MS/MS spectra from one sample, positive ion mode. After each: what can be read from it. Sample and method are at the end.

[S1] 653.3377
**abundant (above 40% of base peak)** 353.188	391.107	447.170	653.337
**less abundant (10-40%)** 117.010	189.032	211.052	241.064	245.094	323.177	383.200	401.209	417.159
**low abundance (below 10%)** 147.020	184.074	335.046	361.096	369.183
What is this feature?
Ion formula probably C34H55O8P2+. (p = 0.57). Eluted at 33.8 min.
Peak formulas, by exact mass: 147.020: C5H8O3P+; 189.032: C7H10O4P+; 211.052: C10H12O3P+; 241.064: C11H14O4P+; 245.094: C11H18O4P+; 323.177: C18H28O3P+; 335.046: C19H12O4P+; 353.188: C19H30O4P+; 361.096: C15H23O6P2+; 369.183: C19H30O5P+; 383.200: C20H32O5P+; 391.107: C16H25O7P2+; 417.159: C19H31O6P2+; 447.170: C20H33O7P2+; 653.337: precursor

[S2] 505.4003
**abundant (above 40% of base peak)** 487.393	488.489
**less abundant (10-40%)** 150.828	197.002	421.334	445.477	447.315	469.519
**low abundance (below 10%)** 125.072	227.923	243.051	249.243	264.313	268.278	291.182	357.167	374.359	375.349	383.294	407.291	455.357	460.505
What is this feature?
Ion formula probably C30H53N2O4+. Eluted at 46.9 min.

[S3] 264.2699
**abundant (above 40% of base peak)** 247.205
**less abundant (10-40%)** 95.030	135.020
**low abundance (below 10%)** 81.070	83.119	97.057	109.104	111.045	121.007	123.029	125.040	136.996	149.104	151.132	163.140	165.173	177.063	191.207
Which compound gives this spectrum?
Ion formula probably C18H34N+. This scan alone may not settle the call. Much of the strong signal is not assigned to this ion. Eluted at 24.5 min.

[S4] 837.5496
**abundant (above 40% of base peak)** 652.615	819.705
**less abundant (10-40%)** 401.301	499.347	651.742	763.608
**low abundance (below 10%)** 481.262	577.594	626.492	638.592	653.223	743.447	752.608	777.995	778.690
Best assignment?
Ion formula probably C43H82O13P+. This ion alone may not settle the call. Much of the strong signal is not assigned to this ion. Eluted at 48.0 min.

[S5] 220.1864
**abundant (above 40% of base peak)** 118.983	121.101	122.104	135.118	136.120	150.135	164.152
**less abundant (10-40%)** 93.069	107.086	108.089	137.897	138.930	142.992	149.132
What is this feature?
Formula: undetermined. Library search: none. Eluted at 24.7 min.

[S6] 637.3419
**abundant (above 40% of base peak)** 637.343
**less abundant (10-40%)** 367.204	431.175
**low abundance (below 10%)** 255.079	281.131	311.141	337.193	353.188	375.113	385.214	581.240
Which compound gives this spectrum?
Candidate ion formulas, none certain: C34H55O7P2+ 0.67. The first would be C34H54O7P2 as [M+H]+. Assuming C34H55O7P2+: assigned ions: 431.175 C20H33O6P2+, 375.113 C16H25O6P2+, 367.204 C20H32O4P+, 353.188 C19H30O4P+, 337.193 C19H30O3P+, 311.141 C16H24O4P+, 281.131 C15H22O3P+, 255.079 C12H16O4P+. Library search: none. Eluted at 48.1 min.

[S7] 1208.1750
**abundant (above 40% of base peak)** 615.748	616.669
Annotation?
Ion formula probably C76H152N4NaO4+. This ion alone may not settle the call. Much of the strong signal is not assigned to this ion. Eluted at 62.9 min.

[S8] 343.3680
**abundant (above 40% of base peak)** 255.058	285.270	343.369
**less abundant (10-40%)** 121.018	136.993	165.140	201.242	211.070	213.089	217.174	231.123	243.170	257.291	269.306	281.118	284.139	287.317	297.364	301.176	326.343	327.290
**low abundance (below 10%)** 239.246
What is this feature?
Neutral losses: NH3 to 326.343, CH2O2 to 297.364. Formula: undetermined. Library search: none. Eluted at 35.2 min.

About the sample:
Organism or sample type: Homo sapiens
Instrument: LTQ Orbitrap Velos
Preparation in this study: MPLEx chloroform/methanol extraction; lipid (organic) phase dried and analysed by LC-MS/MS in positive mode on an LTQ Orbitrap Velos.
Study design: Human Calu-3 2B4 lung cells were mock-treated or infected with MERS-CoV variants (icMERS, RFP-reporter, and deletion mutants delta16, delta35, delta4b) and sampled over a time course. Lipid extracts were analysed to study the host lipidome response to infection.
Method: lipidomics, positive mode
Time: 12 hours
Treatment: mock infection
Material: Calu-3 2B4 cells
Dataset: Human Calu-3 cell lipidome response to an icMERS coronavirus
